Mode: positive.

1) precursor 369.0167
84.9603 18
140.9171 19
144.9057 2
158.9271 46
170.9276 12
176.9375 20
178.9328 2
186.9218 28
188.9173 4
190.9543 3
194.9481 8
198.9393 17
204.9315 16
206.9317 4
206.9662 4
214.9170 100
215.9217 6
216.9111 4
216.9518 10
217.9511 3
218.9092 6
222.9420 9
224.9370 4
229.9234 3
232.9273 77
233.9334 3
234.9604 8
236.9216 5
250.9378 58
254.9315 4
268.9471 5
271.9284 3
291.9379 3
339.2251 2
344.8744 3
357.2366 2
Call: Likely inorganic or metal-containing ion. tR 0.2 min.

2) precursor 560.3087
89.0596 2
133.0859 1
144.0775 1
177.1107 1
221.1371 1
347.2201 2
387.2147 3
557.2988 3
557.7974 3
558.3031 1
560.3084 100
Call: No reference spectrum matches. Formula: undetermined. By mass alone: 133.0859 C6H13O3+, 89.0596 C4H9O2+. tR 4.5 min.

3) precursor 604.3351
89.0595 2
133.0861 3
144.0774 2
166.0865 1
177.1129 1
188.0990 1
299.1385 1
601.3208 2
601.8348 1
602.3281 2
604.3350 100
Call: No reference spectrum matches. Formula: undetermined. By mass alone: 166.0865 C9H12NO2+, 133.0861 C6H13O3+, 89.0595 C4H9O2+. tR 4.6 min.

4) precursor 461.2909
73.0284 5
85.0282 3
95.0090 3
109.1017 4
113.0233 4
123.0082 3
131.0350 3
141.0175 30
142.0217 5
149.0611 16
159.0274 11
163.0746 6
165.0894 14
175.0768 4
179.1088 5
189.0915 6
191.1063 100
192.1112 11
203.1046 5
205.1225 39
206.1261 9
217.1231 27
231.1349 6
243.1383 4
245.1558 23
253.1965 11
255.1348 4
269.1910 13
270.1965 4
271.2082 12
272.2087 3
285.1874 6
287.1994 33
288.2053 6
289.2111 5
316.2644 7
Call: Best ion formula, uncertain: C27H41O6+. The call may need more than this one scan. tR 5.9 min.
Annotated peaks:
- 73.0284 C3H5O2+
- 109.1017 C8H13+
- 113.0233 C5H5O3+
- 141.0175 C6H5O4+
- 163.0746 C10H11O2+
- 189.0915 C12H13O2+
- 191.1063 C12H15O2+
- 205.1225 C13H17O2+
- 217.1231 C14H17O2+
- 243.1383 C16H19O2+
- 269.1910 C19H25O+
- 287.1994 C19H27O2+

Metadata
Organism: Homo sapiens
Mass spectrometer: maXis
Preparation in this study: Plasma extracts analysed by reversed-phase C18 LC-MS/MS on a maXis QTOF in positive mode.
Sample metadata: method: C18 reversed phase, positive mode, maXis QTOF; material: blood plasma
Project: ONR - Human-Plasma - QTOF
MassIVE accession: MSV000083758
